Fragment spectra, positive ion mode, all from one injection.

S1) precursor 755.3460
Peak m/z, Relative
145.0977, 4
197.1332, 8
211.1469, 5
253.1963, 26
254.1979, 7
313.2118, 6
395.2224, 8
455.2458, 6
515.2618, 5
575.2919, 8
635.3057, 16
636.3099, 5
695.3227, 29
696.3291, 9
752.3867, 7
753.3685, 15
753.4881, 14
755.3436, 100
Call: Best ion formula, uncertain: C35H56NaO16+. Retention 5.9 min.
Assigned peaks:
197.1332: C15H17+
211.1469: C16H19+
313.2118: C19H30NaO2+
395.2224: C25H31O4+
455.2458: C20H39O11+
515.2618: C27H40NaO8+
575.2919: C24H47O15+
695.3227: C33H52NaO14+
696.3291: C33H53NaO14+•
755.3436: C35H56NaO16+ precursor

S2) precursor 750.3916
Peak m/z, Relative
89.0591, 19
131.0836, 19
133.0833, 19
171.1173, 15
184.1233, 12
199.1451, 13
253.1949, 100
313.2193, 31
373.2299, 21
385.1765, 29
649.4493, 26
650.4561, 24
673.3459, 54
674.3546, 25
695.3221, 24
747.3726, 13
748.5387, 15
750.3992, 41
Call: Best ion formula, uncertain: C35H60NO16+. This scan alone may not settle the call. Retention 5.9 min.
Assigned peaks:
89.0591: C4H9O2+
171.1173: C13H15+
184.1233: C14H16+•
253.1949: C19H25+
385.1765: C26H25O3+
673.3459: C33H53O14+
674.3546: C29H56NO16+

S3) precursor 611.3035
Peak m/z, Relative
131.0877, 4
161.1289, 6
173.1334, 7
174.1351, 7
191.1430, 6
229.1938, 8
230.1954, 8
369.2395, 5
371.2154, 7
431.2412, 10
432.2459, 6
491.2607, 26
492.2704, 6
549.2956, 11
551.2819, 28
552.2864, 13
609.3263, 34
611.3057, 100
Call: Best ion formula, uncertain: C29H48NaO12+. This scan alone may not settle the call. Retention 5.9 min.
Assigned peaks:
191.1430: C13H19O+
229.1938: C17H25+
369.2395: C22H34NaO3+
431.2412: C23H36NaO6+
432.2459: C23H37NaO6+•
551.2819: C27H44NaO10+
611.3057: C29H48NaO12+ precursor

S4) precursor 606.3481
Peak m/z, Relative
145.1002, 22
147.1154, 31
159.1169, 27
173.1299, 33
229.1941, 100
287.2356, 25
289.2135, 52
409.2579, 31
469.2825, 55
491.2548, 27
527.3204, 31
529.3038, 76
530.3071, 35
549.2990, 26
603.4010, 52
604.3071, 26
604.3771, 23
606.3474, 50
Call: Best ion formula, uncertain: C29H52NO12+. This scan alone may not settle the call. Retention 5.9 min.

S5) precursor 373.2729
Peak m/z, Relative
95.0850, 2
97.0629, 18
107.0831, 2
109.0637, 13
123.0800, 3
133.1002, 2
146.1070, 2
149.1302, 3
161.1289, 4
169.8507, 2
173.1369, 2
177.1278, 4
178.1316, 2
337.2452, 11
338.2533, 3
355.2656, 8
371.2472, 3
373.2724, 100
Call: Ion formula C24H37O3+; adduct and structure open. Retention 5.9 min.

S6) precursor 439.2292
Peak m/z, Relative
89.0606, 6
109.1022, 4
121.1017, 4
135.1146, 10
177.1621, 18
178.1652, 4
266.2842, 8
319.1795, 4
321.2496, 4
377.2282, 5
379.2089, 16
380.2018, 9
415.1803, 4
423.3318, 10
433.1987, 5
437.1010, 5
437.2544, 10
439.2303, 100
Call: Best ion formula, uncertain: C21H36NaO8+. Retention 5.9 min.

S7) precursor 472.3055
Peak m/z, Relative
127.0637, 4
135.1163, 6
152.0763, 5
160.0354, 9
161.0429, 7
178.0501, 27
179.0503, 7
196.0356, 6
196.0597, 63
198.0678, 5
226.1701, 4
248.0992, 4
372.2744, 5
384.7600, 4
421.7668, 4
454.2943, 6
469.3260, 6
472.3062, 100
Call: Best ion formula, uncertain: C28H42NO5+. Retention 6.0 min.
Assigned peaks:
135.1163: C10H15+
178.0501: C9H8NO3+
196.0597: C9H10NO4+
372.2744: C20H38NO5+
454.2943: C28H40NO4+
472.3062: C28H42NO5+ precursor

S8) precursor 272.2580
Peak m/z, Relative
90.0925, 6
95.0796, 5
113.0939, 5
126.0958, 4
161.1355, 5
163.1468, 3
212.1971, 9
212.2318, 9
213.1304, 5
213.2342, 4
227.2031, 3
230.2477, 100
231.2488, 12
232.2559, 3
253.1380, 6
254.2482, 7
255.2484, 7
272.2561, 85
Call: Ion C16H34NO2+, likely [M+H]+ of C16H33NO2; structure open. This scan alone may not settle the call. Retention 6.0 min.
Assigned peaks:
230.2477: C14H32NO+
254.2482: C16H32NO+
272.2561: C16H34NO2+ precursor

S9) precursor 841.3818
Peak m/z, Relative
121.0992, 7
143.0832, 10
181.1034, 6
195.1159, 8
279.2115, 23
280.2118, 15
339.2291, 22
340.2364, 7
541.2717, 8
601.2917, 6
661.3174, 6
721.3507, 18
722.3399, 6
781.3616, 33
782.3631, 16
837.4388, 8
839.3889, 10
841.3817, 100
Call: Best ion formula, uncertain: C41H54N8NaO10+. This scan alone may not settle the call. Retention 6.0 min.
Assigned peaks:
195.1159: C15H15+
279.2115: C21H27+
781.3616: C39H50N8NaO8+
841.3817: C41H54N8NaO10+ precursor

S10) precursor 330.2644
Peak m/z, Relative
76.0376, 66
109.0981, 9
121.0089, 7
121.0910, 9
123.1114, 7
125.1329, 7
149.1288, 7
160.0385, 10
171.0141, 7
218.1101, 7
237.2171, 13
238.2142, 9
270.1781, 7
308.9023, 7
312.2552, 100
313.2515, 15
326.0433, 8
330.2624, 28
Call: Ion formula C18H36NO4+; adduct and structure open. This scan alone may not settle the call. Retention 6.0 min.

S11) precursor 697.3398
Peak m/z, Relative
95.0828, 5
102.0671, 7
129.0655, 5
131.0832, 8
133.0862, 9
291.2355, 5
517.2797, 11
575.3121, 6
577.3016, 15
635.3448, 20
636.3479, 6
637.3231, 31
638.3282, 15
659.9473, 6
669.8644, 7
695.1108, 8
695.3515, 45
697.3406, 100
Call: Best ion formula, uncertain: C33H54NaO14+. This scan alone may not settle the call. Retention 6.0 min.

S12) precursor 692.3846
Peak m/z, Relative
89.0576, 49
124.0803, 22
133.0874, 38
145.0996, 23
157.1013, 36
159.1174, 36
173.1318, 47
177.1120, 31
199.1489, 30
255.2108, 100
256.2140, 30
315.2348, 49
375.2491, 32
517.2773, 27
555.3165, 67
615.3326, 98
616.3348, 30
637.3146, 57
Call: Best ion formula, uncertain: C33H58NO14+. This scan alone may not settle the call. Retention 6.1 min.
Assigned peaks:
133.0874: C9H11N+•
157.1013: C12H13+
159.1174: C12H15+
173.1318: C13H17+
177.1120: C8H17O4+
199.1489: C15H19+
255.2108: C19H27+
555.3165: C29H47O10+
615.3326: C31H51O12+

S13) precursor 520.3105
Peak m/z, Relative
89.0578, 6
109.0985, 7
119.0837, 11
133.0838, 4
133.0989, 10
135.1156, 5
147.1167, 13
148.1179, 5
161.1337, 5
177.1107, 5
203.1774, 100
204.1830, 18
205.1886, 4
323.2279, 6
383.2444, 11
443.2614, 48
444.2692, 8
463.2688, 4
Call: Ion formula C25H46NO10+; adduct and structure open. This scan alone may not settle the call. Retention 6.1 min.

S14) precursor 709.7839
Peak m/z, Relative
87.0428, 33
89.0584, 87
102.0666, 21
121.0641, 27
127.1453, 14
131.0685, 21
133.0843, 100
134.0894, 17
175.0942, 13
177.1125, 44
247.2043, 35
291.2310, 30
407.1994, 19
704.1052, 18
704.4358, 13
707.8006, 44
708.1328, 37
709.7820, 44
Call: Small ions: 87.0428 C4H7O2+. Retention 6.1 min.

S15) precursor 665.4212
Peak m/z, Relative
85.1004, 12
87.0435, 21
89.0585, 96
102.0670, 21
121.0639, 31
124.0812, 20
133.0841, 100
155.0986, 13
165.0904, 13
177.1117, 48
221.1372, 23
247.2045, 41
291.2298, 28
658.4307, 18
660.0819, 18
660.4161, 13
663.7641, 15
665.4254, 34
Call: Small ions: 89.0585 C4H9O2+, 87.0435 C4H7O2+, 85.1004 C6H13+. Often a marker: 89.0585 (polyethylene glycol unit); isomers are possible. Retention 6.1 min.

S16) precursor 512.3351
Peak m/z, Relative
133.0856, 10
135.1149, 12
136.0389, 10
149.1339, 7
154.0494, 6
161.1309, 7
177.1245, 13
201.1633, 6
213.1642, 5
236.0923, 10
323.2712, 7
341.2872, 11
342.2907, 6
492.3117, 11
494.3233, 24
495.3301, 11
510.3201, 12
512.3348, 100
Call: Best ion formula, uncertain: C31H46NO5+. This scan alone may not settle the call. Retention 6.1 min.

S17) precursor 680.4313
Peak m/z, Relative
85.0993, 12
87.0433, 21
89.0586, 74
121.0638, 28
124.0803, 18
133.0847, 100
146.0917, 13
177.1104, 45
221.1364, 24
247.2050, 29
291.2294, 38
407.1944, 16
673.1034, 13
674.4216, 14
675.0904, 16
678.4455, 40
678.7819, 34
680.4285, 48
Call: Small ions: 146.0917 C5H12N3O2+, 89.0586 C4H9O2+, 87.0433 C4H7O2+. Often a marker: 89.0586 (polyethylene glycol unit); isomers are possible. Retention 6.1 min.

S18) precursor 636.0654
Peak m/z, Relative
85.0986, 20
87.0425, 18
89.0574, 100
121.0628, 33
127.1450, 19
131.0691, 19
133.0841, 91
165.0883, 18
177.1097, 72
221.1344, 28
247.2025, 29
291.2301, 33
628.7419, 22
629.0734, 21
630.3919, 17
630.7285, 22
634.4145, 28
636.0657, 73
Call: Unknown. Retention 6.1 min.

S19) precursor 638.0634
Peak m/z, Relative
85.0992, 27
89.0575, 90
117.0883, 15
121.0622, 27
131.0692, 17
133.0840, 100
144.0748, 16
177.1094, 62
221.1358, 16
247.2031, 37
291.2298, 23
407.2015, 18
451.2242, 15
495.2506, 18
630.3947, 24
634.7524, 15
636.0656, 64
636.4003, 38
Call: Not annotated. Retention 6.1 min.

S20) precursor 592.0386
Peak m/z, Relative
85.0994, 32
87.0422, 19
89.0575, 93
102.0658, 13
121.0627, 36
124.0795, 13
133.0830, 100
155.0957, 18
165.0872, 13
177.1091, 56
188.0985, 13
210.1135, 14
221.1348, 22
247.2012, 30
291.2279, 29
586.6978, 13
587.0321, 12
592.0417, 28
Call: No confident match or formula. Retention 6.1 min.

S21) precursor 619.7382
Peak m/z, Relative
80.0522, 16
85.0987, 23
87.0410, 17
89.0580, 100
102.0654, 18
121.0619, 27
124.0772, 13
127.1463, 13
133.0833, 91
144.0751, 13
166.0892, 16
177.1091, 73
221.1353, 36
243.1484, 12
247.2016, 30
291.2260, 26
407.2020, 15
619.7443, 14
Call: Small ions: 102.0654 C3H8N3O+. Retention 6.1 min.

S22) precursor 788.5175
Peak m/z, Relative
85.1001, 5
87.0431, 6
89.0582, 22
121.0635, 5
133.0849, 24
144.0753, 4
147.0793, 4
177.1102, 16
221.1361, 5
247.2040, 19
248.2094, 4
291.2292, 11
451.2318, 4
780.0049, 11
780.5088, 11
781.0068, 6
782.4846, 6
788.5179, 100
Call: Small ions: 87.0431 C4H7O2+, 85.1001 C6H13+. Retention 6.2 min.

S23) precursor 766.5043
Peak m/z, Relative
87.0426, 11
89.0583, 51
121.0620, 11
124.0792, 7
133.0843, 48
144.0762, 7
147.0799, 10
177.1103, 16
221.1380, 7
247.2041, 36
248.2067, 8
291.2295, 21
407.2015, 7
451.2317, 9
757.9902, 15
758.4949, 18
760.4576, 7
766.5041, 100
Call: Unassigned. Retention 6.2 min.

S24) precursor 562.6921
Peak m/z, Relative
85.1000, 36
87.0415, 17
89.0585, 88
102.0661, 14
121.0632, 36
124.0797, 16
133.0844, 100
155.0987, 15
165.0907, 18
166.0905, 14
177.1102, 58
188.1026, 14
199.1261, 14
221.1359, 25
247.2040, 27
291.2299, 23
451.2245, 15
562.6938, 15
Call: Small ions: 85.1000 C6H13+. Retention 6.2 min.

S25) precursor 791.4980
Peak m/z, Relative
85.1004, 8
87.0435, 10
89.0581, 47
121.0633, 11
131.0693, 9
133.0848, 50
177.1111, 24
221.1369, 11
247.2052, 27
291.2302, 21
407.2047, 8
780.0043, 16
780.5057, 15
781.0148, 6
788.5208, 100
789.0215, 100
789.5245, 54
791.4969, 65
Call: Small ions: 87.0435 C4H7O2+, 85.1004 C6H13+. Retention 6.2 min.

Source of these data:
Organism or sample type: Homo sapiens
MS platform: maXis
Preparation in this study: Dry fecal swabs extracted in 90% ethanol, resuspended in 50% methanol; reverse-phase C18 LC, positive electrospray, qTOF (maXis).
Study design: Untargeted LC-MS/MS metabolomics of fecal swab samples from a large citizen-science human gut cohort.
Material: feces
Clinical group: unhealthy (not otherwise specified)
Extract: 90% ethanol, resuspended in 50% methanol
Data set: AmericanGut3K dataset
